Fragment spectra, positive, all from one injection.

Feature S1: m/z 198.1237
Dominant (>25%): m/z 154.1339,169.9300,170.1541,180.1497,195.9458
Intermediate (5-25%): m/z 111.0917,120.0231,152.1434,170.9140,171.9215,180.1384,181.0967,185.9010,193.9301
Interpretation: Best ion formula, uncertain: C9H16N3O2+. Much of the strong signal is not assigned to this ion. Elutes at 42.4 min.

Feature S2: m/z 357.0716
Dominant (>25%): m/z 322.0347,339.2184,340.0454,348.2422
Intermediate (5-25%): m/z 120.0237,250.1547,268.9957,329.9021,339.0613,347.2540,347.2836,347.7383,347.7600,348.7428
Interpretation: Losses from the precursor: NH3 to 340.0454, H2O to 339.0613, H2O + NH3 to 322.0347. Elutes at 42.9 min.

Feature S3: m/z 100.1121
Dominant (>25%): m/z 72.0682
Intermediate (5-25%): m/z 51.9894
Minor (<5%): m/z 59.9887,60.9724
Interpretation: The ion is C6H14N+. Much of the strong signal is not assigned to this ion. Elutes at 43.3 min.

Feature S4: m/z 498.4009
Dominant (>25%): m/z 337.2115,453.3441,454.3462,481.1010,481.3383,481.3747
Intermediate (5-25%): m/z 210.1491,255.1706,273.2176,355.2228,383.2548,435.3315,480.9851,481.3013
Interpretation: Losses from the precursor: NH3 to 481.3747, C2H7N to 453.3441. Elutes at 44.0 min.

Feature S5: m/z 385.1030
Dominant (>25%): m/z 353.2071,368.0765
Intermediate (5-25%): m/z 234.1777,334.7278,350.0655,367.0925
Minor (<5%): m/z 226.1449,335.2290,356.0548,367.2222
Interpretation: Losses from the precursor: NH3 to 368.0765, H2O to 367.0925. Elutes at 44.8 min.

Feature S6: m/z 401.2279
Dominant (>25%): m/z 369.2383,383.2178 [C19H31N2O6+ (H2O lost)]
Intermediate (5-25%): m/z 245.1859 [C12H25N2O3+],259.2016 [C13H27N2O3+],337.2121 [C18H29N2O4+ (CH2O2 + H2O lost)],351.1915 [C18H27N2O5+ (CH6O2 lost)],369.2021 [C18H29N2O6+ (CH4O lost)],383.2539
Minor (<5%): m/z 241.1546,242.1387,242.1751,255.1703,256.1544,273.1810
Interpretation: Ion C19H33N2O7+, likely [M+H]+ of C19H32N2O7; structure open. Elutes at 46.2 min.

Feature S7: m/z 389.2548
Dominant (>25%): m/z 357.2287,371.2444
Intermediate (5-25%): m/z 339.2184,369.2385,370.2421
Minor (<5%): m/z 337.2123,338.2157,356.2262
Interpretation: Losses from the precursor: H2O to 371.2444, CH4O to 357.2287. Ranked ion formulas (unconfirmed): C20H37O7+ 0.62; C21H33N4O3+ 0.23. If right, neutral C20H36O7, [M+H]+. Assuming C20H37O7+: fragment formulas: 371.2444 C20H35O6+, 357.2287 C19H33O6+, 339.2184 C19H31O5+. Elutes at 46.3 min.

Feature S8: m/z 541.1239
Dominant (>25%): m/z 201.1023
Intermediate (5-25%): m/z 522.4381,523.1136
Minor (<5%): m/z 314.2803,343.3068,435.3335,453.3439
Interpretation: Losses from the precursor: H2O to 523.1136. Ranked ion formulas (unconfirmed): C29H21N2O9+ 0.19. Elutes at 47.4 min.

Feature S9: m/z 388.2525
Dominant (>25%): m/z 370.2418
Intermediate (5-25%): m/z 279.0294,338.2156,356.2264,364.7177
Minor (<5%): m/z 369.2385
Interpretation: Best ion formula, uncertain: C19H35N2O6+. What was isolated is the M+1 isotope of that ion. Elutes at 47.6 min.

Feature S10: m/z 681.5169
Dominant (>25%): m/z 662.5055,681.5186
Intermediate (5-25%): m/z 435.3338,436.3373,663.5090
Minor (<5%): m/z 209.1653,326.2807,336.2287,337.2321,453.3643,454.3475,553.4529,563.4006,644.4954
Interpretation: Best ion formula, uncertain: C36H67N6O6+. What was isolated is the M+2 isotope of that ion. Elutes at 49.1 min.

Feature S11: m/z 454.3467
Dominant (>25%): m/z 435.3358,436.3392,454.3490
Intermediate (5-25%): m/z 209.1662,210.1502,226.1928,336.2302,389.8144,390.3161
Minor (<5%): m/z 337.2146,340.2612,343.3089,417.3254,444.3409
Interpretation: Best ion formula, uncertain: C24H45N4O4+. What was isolated is the M+1 isotope of that ion. Elutes at 51.4 min.

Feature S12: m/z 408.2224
Dominant (>25%): m/z 259.1176 [C12H19O6+],277.1282 [C12H21O7+],345.1545 [C16H25O8+ (C2H9NO lost)],363.1649 [C16H27O9+ (C2H7N lost)]
Intermediate (5-25%): m/z 155.0703 [C8H11O3+],173.0808 [C8H13O4+],191.0914 [C8H15O5+]
Minor (<5%): m/z 241.1070
Interpretation: Ion C18H34NO9+, likely [M+NH4]+ of C18H30O9; structure open. Likely class: Carboxylic acids and derivatives. Elutes at 54.3 min.
Structure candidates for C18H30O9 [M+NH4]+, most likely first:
- CCOC(=O)CC(C)OC(=O)CC(C)OC(=O)CC(C)OC(=O)CC(C)O (in silico) 0.18
- none of these 0.82

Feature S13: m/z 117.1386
Dominant (>25%): m/z 100.1120 [C6H14N+ (NH3 lost)]
Intermediate (5-25%): m/z 57.0792,57.9206,61.9492,75.0553,76.0394,86.0558,91.0166,93.9838
Interpretation: Ion C6H17N2+, likely [M+H]+ of C6H16N2; structure open. This scan alone may not settle the call. Elutes at 59.1 min.
Structure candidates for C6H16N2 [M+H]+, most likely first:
- 1,6-Hexanediamine, NCCCCCCN 0.38
- N',N'-diethylethane-1,2-diamine, CCN(CC)CCN 0.05
- 2-ethylbutane-1,3-diamine, CCC(CN)C(C)N 0.04
- none of these 0.53

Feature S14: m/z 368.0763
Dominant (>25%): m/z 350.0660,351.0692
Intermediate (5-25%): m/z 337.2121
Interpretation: Losses from the precursor: H2O to 350.0660. Ranked ion formulas (unconfirmed): C14H19KNO8+ 0.09. Elutes at 60.3 min.

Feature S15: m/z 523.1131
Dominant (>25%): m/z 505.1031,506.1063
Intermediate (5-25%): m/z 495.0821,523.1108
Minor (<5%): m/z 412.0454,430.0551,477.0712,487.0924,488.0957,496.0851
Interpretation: Losses from the precursor: H2O to 505.1031, C2H4 to 495.0821. Ranked ion formulas (unconfirmed): C27H20N2NaO8+ 0.09. Elutes at 60.5 min.

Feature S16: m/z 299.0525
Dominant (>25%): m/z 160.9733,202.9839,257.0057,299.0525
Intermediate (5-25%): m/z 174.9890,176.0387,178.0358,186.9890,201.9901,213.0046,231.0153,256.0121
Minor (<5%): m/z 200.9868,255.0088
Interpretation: Best ion formula, uncertain: C14H15Cl2N2O+. What was isolated is the M+2 isotope of that ion. Elutes at 61.6 min.

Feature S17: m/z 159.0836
Dominant (>25%): m/z 115.1230,117.0367 [C5H9OS+ (C3H6 lost)],131.0524 [C6H11OS+ (C2H4 lost)]
Intermediate (5-25%): m/z 77.0053 [C2H5OS+ (C6H10 lost)],115.0949,141.0728 [C8H13S+ (H2O lost)],141.1103,149.0628
Minor (<5%): m/z 96.9607,103.9330,114.0912,117.0698,135.1213,140.1071
Interpretation: Best ion formula, uncertain: C8H15OS+. This spectrum alone may not be enough to confirm it. Elutes at 62.3 min.

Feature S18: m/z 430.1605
Dominant (>25%): m/z 385.1031 [C19H17N2O7+ (C2H7N lost)]
Intermediate (5-25%): m/z 216.1231 [C10H18NO4+],318.9224,320.9194,342.0169,368.0771,402.0623,412.0455,413.0562,413.0754
Minor (<5%): m/z 208.9529,279.0298,319.9247,384.0524
Interpretation: Best ion formula, uncertain: C21H24N3O7+. Elutes at 63.2 min.
Structure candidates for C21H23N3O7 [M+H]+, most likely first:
- Amicycline, CN(C)C1C(=O)C(C(N)=O)=C(O)C2(O)C(=O)C3=C(O)c4c(ccc(N)c4O)CC3CC12 0.38
- none of these 0.62

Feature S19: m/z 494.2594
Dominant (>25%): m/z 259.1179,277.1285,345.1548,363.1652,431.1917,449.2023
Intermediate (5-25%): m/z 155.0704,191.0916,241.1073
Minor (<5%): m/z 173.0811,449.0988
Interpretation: Losses from the precursor: C2H7N to 449.2023. Ranked ion formulas (unconfirmed): C22H40NO11+ 0.57. Assuming C22H40NO11+: fragment formulas: 449.2023 C20H33O11+, 431.1917 C20H31O10+, 363.1652 C16H27O9+, 345.1548 C16H25O8+, 277.1285 C12H21O7+, 259.1179 C12H19O6+, 241.1073 C12H17O5+, 191.0916 C8H15O5+, 173.0811 C8H13O4+, 155.0704 C8H11O3+. Elutes at 64.4 min.

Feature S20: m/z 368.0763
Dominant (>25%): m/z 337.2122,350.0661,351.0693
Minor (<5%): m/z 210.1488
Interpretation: Losses from the precursor: H2O to 350.0661. Ranked ion formulas (unconfirmed): C14H19KNO8+ 0.09. Elutes at 64.5 min.

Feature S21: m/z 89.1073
Dominant (>25%): m/z 72.0807 [C4H10N+ (NH3 lost)]
Intermediate (5-25%): m/z 50.0631,55.9953,57.9004,70.0651,71.0684,72.0443,76.9104,77.9987
Interpretation: Tentatively Putrescine, NCCCCN (C4H12N2, [M+H]+). Likely class: Organonitrogen compounds. Elutes at 64.7 min.
Structure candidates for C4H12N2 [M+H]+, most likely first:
- Putrescine, NCCCCN 0.58
- none of these 0.42

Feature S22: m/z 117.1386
Dominant (>25%): m/z 100.1121 [C6H14N+ (NH3 lost)]
Intermediate (5-25%): m/z 56.0698,57.0046,60.0488,72.0806 [C4H10N+ (C2H7N lost)],75.0552,76.0392,91.0850,97.9009,100.0757
Interpretation: Best ion formula, uncertain: C6H17N2+. This spectrum alone may not be enough to confirm it. Elutes at 68.2 min.
Structure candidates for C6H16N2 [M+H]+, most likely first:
- 1,6-Hexanediamine, NCCCCCCN 0.19
- none of these 0.81

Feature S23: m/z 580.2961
Dominant (>25%): m/z 259.1191 [C12H19O6+],345.1564 [C16H25O8+],363.1669 [C16H27O9+],431.1938,449.2043,517.2311 [C24H37O12+ (C2H9NO lost)],535.2416 [C24H39O13+ (C2H7N lost)]
Intermediate (5-25%): m/z 155.0712 [C8H11O3+],241.1085 [C12H17O5+],277.1299 [C12H21O7+],346.1597,432.1972,450.2076,536.2449
Interpretation: Best ion formula, uncertain: C26H46NO13+. Likely class: Carboxylic acids and derivatives. Elutes at 71.3 min.

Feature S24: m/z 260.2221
Dominant (>25%): m/z 88.0756 [C4H10NO+],106.0863 [C4H12NO2+],199.1692 [C12H23O2+ (C2H7NO lost)]
Intermediate (5-25%): m/z 242.2115 [C14H28NO2+ (H2O lost)]
Interpretation: [M+H]+ of C14H29NO3; a weak lead is N,N-bis(2-hydroxyethyl)decanamide, CCCCCCCCCC(=O)N(CCO)CCO or something close to it. Likely class: Fatty Acyls. Elutes at 71.8 min.
Structure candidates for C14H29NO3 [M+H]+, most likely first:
- N,N-bis(2-hydroxyethyl)decanamide, CCCCCCCCCC(=O)N(CCO)CCO 0.45
- none of these 0.55

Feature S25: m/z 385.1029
Dominant (>25%): m/z 368.0765 [C19H14NO7+ (NH3 lost)]
Intermediate (5-25%): m/z 350.0662 [C19H12NO6+ (H2O + NH3 lost)],367.0922 [C19H15N2O6+ (H2O lost)],372.0736
Minor (<5%): m/z 249.1126,385.1079
Interpretation: Best ion formula, uncertain: C19H17N2O7+. Elutes at 72.8 min.
Structure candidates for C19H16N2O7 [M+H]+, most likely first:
- NC(=O)C1=C(O)C2(O)C(=O)c3c(cc4cccc(O)c4c3O)CC2C(N)C1=O 0.48
- none of these 0.52

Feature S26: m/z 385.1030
Dominant (>25%): m/z 368.0765 [C19H14NO7+ (NH3 lost)]
Intermediate (5-25%): m/z 249.1119,350.0663 [C19H12NO6+ (H2O + NH3 lost)],367.0920 [C19H15N2O6+ (H2O lost)]
Minor (<5%): m/z 356.0559,357.0612,372.0734
Interpretation: Best ion formula, uncertain: C19H17N2O7+. Elutes at 73.9 min.
Structure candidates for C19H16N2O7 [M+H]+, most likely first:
- NC(=O)C1=C(O)C2(O)C(=O)c3c(cc4cccc(O)c4c3O)CC2C(N)C1=O 0.48
- none of these 0.52

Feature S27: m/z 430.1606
Dominant (>25%): m/z 385.1030 [C19H17N2O7+ (C2H7N lost)]
Intermediate (5-25%): m/z 216.1235 [C10H18NO4+],265.1431 [C15H21O4+],311.2953,368.0756,385.2418,413.0759
Minor (<5%): m/z 367.2474,368.9655,385.1651,385.2063,402.0638,412.0454,412.3092
Interpretation: Best ion formula, uncertain: C21H24N3O7+. Elutes at 74.0 min.
Structure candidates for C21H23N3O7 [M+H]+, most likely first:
- Amicycline, CN(C)C1C(=O)C(C(N)=O)=C(O)C2(O)C(=O)C3=C(O)c4c(ccc(N)c4O)CC3CC12 0.20
- none of these 0.80

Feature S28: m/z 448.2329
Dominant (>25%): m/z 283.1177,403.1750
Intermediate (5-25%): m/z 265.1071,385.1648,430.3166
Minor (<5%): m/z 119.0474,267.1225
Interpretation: Losses from the precursor: C2H7N to 403.1750. Ranked ion formulas (unconfirmed): C24H34NO7+ 0.56. Assuming C24H34NO7+: assigned ions: 403.1750 C22H27O7+, 385.1648 C22H25O6+, 283.1177 C14H19O6+, 265.1071 C14H17O5+. Elutes at 74.2 min.

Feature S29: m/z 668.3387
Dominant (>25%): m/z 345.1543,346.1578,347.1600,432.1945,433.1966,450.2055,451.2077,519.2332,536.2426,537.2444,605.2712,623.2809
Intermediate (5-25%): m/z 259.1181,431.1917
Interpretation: Best ion formula, uncertain: C30H52NO15+. What was isolated is the M+2 isotope of that ion. Elutes at 74.2 min.

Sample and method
Source given for the study: environmental samples
Acquired on: LTQ Orbitrap Velos Pro
Material: stream water
Health: hydraulic fracturing impacted
Treatment: DBNPA biocide
Time: day 14
Microcosm type: biotic
Setting: Alex Branch stream
Dataset: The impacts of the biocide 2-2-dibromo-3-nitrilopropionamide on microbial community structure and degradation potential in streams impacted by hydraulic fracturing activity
